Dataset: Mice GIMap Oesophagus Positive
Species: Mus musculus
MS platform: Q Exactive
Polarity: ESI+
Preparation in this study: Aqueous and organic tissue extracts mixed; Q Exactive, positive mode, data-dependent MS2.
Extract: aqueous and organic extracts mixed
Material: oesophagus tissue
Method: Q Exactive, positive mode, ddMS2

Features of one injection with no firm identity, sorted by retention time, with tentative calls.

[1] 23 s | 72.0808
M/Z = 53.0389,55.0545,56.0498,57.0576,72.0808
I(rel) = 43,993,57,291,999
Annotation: Composition C4H10N+; not identified further. May be an in-source fragment. (p = 1.00).
Peak formulas, by exact mass: 55.0545: C4H7+; 56.0498: C3H6N+; 72.0808: C4H10N+ (precursor)

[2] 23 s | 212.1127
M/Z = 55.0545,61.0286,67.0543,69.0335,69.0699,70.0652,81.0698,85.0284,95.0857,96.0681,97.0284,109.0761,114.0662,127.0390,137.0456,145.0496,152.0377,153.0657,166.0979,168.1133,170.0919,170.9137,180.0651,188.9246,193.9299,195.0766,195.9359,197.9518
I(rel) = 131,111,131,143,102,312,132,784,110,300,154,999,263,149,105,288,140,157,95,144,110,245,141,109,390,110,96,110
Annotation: Fragments with one fitting formula: 170.0919 C7H12N3O2+, 168.1133 C8H14N3O+, 153.0657 C7H9N2O2+, 137.0456 C5H5N4O+, 114.0662 C4H8N3O+, 109.0761 C6H9N2+, 61.0286 C2H5O2+. No formula scored well. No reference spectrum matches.

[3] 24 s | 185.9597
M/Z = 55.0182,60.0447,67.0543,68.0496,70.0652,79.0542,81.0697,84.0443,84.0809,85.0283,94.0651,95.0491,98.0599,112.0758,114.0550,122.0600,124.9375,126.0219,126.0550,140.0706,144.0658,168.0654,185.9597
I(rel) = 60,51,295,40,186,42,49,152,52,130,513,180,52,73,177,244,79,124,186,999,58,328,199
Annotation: No formula scored well. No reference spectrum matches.

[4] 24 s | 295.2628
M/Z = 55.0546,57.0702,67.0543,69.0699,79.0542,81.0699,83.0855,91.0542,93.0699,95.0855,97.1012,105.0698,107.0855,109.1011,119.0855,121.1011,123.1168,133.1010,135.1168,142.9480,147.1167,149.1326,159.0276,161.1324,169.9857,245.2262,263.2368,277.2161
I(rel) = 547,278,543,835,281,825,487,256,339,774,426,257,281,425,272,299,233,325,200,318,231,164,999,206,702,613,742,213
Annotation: Composition C19H35O2+; not identified further. Likely class: Fatty Acyls. (p = 1.00).
Peak formulas, by exact mass: 55.0546: C4H7+; 57.0702: C4H9+; 67.0543: C5H7+; 69.0699: C5H9+; 79.0542: C6H7+; 81.0699: C6H9+; 83.0855: C6H11+; 91.0542: C7H7+; 93.0699: C7H9+; 95.0855: C7H11+; 97.1012: C7H13+; 105.0698: C8H9+; 107.0855: C8H11+; 109.1011: C8H13+; 119.0855: C9H11+; 123.1168: C9H15+; 133.1010: C10H13+; 135.1168: C10H15+; 147.1167: C11H15+; 149.1326: C11H17+; 161.1324: C12H17+; 245.2262: C18H29+; 263.2368: C18H31O+

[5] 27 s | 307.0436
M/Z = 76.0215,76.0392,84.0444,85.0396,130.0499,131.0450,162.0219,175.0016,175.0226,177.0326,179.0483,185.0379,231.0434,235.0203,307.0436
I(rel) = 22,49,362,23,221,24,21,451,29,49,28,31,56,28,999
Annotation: Neutral losses: C5H8O4 to 175.0016. Fragments with one fitting formula: 130.0499 C5H8NO3+, 85.0396 C3H5N2O+, 84.0444 C4H6NO+, 76.0392 C2H6NO2+. Often a marker: 84.0444 (glutamate or glutamine fragment); isomers are possible. Tentative formulas, best first: C8H12N4O7P+ (score 0.43, explains 74%). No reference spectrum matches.

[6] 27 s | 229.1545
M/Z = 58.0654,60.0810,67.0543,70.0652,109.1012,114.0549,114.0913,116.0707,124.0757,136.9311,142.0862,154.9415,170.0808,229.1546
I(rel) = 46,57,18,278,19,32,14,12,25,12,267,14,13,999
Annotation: [M]+ of C11H21N2O3; best candidate, uncertain: Tmap, CC(C(=O)N1CCCC1C(=O)[O-])[N+](C)(C)C. Likely class: Carboxylic acids and derivatives. (p = 0.69).
Possible structures for C11H20N2O3 [M]+ (probability): Tmap, CC(C(=O)N1CCCC1C(=O)[O-])[N+](C)(C)C, p=0.69; none of these, p=0.31
Peak formulas, by exact mass: 58.0654: C3H8N+; 60.0810: C3H10N+; 67.0543: C5H7+; 70.0652: C4H8N+; 109.1012: C8H13+; 114.0549: C5H8NO2+; 114.0913: C6H12NO+; 116.0707: C5H10NO2+; 124.0757: C7H10NO+; 142.0862: C7H12NO2+; 170.0808: C8H12NO3+; 229.1546: C11H21N2O3+ (precursor)

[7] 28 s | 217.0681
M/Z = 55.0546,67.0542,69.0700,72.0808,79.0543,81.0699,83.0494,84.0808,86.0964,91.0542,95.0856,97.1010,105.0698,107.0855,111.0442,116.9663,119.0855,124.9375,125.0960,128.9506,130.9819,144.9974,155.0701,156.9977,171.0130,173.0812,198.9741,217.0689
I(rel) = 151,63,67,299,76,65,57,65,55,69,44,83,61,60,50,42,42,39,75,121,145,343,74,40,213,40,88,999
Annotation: Reads as inorganic or metal-containing ion. A better scan would help confirm this. (p = 0.78)

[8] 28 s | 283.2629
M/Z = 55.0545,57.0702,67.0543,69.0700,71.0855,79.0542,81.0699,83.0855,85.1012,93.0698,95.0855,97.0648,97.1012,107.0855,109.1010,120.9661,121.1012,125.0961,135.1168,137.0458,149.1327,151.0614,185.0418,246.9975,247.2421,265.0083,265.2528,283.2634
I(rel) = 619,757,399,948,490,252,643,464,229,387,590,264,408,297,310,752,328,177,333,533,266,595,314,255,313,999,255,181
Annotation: Composition C18H35O2+; not identified further. Likely class: Fatty Acyls. (p = 1.00).
Peak formulas, by exact mass: 55.0545: C4H7+; 57.0702: C4H9+; 67.0543: C5H7+; 69.0700: C5H9+; 71.0855: C5H11+; 79.0542: C6H7+; 81.0699: C6H9+; 83.0855: C6H11+; 85.1012: C6H13+; 93.0698: C7H9+; 95.0855: C7H11+; 97.0648: C6H9O+; 97.1012: C7H13+; 107.0855: C8H11+; 109.1010: C8H13+; 125.0961: C8H13O+; 135.1168: C10H15+; 149.1327: C11H17+; 247.2421: C18H31+; 265.2528: C18H33O+; 283.2634: C18H35O2+ (precursor)

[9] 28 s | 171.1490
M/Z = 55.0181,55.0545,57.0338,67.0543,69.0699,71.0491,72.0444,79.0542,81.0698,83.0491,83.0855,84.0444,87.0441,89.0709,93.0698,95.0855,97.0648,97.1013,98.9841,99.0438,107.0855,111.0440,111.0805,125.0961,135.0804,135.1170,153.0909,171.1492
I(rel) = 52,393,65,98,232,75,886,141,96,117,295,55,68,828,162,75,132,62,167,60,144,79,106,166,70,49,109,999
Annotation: [M+H]+ of C9H18N2O; best candidate, uncertain: 3-Cyclohexyl-1,1-dimethylurea, CN(C)C(=O)NC1CCCCC1. (p = 0.55).
Possible structures for C9H18N2O [M+H]+ (probability): 3-Cyclohexyl-1,1-dimethylurea, CN(C)C(=O)NC1CCCCC1, p=0.55; N,N,4,4,6-pentamethyl-5,6-dihydro-1,3-oxazin-2-amine, CC1CC(C)(C)N=C(N(C)C)O1, p=0.04; none of these, p=0.41
Peak formulas, by exact mass: 55.0181: C3H3O+; 55.0545: C4H7+; 57.0338: C3H5O+; 67.0543: C5H7+; 69.0699: C5H9+; 71.0491: C4H7O+; 72.0444: C3H6NO+; 79.0542: C6H7+; 81.0698: C6H9+; 83.0491: C5H7O+; 83.0855: C6H11+; 84.0444: C4H6NO+; 89.0709: C3H9N2O+; 93.0698: C7H9+; 95.0855: C7H11+; 97.0648: C6H9O+; 97.1013: C7H13+; 107.0855: C8H11+; 111.0805: C7H11O+; 125.0961: C8H13O+; 171.1492: C9H19N2O+ (precursor)

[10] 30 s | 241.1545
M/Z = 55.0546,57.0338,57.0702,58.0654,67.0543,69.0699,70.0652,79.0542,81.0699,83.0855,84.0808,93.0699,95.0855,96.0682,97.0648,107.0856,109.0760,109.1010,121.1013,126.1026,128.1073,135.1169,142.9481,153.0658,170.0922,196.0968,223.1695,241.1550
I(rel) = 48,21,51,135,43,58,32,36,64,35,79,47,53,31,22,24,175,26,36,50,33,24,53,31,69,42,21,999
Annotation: Tentative composition C12H21N2O3+. A better scan would help confirm this. (p = 0.69).
Possible structures for C12H17NO3 [M+NH4]+ (probability): Ethamivan, CCN(CC)C(=O)c1ccc(O)c(OC)c1, p=0.27; none of these, p=0.73
Peak formulas, by exact mass: 55.0546: C4H7+; 57.0338: C3H5O+; 57.0702: C4H9+; 58.0654: C3H8N+; 67.0543: C5H7+; 69.0699: C5H9+; 70.0652: C4H8N+; 79.0542: C6H7+; 81.0699: C6H9+; 83.0855: C6H11+; 84.0808: C5H10N+; 93.0699: C7H9+; 95.0855: C7H11+; 97.0648: C6H9O+; 107.0856: C8H11+; 109.0760: C6H9N2+; 109.1010: C8H13+; 128.1073: C7H14NO+; 135.1169: C10H15+; 153.0658: C7H9N2O2+; 196.0968: C10H14NO3+; 241.1550: C12H21N2O3+ (precursor)

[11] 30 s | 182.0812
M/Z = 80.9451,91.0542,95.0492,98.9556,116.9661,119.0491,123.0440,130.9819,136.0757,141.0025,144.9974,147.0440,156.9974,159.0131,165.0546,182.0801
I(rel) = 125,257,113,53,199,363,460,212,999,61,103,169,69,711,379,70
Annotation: Likely Tyrosine, NC(Cc1ccc(O)cc1)C(=O)O (C9H11NO3, [M+H]+). Likely class: Carboxylic acids and derivatives. (p = 0.87).
Possible structures for C9H11NO3 [M+H]+ (probability): Tyrosine, NC(Cc1ccc(O)cc1)C(=O)O, p=0.87; none of these, p=0.13
Peak formulas, by exact mass: 91.0542: C7H7+ benzyl/tropylium; 95.0492: C6H7O+ from *c1ccc(O)cc1; 119.0491: C8H7O+; 123.0440: C7H7O2+; 136.0757: C8H10NO+ tyrosine immonium; 147.0440: C9H7O2+; 165.0546: C9H9O3+; 182.0801: C9H12NO3+ (precursor)

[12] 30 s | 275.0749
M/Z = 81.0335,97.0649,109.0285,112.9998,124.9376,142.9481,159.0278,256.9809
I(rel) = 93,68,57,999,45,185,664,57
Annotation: Fragments with one fitting formula: 109.0285 C6H5O2+, 97.0649 C6H9O+, 81.0335 C5H5O+. No formula scored well. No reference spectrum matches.

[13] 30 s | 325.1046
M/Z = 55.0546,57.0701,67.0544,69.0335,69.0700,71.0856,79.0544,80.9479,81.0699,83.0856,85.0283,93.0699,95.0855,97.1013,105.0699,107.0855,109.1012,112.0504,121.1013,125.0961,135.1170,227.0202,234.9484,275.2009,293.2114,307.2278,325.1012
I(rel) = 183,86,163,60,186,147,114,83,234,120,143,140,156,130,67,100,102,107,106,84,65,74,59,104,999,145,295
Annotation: Tentative composition C14H22KO6+. Another ion of the same compound would help confirm this. (p = 0.55).
Peak formulas, by exact mass: 55.0546: C4H7+; 57.0701: C4H9+; 67.0544: C5H7+; 69.0335: C4H5O+; 69.0700: C5H9+; 71.0856: C5H11+; 79.0544: C6H7+; 81.0699: C6H9+; 83.0856: C6H11+; 85.0283: C4H5O2+; 93.0699: C7H9+; 95.0855: C7H11+; 97.1013: C7H13+; 105.0699: C8H9+; 107.0855: C8H11+; 109.1012: C8H13+; 125.0961: C8H13O+; 135.1170: C10H15+; 325.1012: C14H22KO6+ (precursor)

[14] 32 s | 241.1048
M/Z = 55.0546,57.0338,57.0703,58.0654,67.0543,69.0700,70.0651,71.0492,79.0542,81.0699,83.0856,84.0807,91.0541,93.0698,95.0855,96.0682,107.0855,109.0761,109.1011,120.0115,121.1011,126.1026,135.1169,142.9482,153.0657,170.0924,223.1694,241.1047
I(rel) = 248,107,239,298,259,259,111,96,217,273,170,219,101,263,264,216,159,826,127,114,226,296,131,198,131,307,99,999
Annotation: Fragments with one fitting formula: 170.0924 C7H12N3O2+, 126.1026 C6H12N3+, 109.1011 C8H13+, 109.0761 C6H9N2+, 95.0855 C7H11+, 91.0541 C7H7+, 84.0807 C5H10N+, 83.0856 C6H11+, 81.0699 C6H9+, 79.0542 C6H7+, 71.0492 C4H7O+, 70.0651 C4H8N+, 69.0700 C5H9+, 67.0543 C5H7+, 58.0654 C3H8N+, 57.0703 C4H9+, 57.0338 C3H5O+, 55.0546 C4H7+. Often a marker: 84.0807 (lysine or pipecolate immonium); isomers are possible. No formula scored well. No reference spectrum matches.

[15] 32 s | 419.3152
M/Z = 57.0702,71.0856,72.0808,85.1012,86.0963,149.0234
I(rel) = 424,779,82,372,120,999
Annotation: Fragments with one fitting formula: 86.0963 C5H12N+, 85.1012 C6H13+, 72.0808 C4H10N+, 71.0856 C5H11+, 57.0702 C4H9+. No formula scored well. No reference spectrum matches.

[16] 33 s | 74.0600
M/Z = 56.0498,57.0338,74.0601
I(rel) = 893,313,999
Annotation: C3H8NO+; most likely C3H7NO as [M+H]+. No structure assigned. (p = 0.92).
Possible structures for C3H7NO [M+H]+ (probability): Aminoacetone, CC(=O)CN, p=0.32; none of these, p=0.68
Peak formulas, by exact mass: 56.0498: C3H6N+; 57.0338: C3H5O+; 74.0601: C3H8NO+ (precursor)

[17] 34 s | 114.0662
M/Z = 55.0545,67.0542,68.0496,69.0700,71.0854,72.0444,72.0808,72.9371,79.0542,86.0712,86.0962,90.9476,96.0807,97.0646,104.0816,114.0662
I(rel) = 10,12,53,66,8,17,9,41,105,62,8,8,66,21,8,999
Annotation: Composition C4H8N3O+; not identified further.

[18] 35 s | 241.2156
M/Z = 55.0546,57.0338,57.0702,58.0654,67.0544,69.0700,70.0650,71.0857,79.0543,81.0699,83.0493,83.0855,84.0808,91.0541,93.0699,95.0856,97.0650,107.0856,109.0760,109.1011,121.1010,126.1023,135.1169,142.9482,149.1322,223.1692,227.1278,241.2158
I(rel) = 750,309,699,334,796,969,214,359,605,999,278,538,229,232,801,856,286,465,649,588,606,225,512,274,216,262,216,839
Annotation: Fragments with one fitting formula: 109.1011 C8H13+, 97.0650 C6H9O+, 95.0856 C7H11+, 83.0855 C6H11+, 83.0493 C5H7O+, 81.0699 C6H9+, 71.0857 C5H11+, 69.0700 C5H9+, 67.0544 C5H7+, 57.0702 C4H9+, 57.0338 C3H5O+, 55.0546 C4H7+. No formula scored well. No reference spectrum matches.

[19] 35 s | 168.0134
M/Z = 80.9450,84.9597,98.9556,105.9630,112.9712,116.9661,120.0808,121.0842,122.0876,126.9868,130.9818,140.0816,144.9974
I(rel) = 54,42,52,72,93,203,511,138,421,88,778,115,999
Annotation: No formula scored well. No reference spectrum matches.
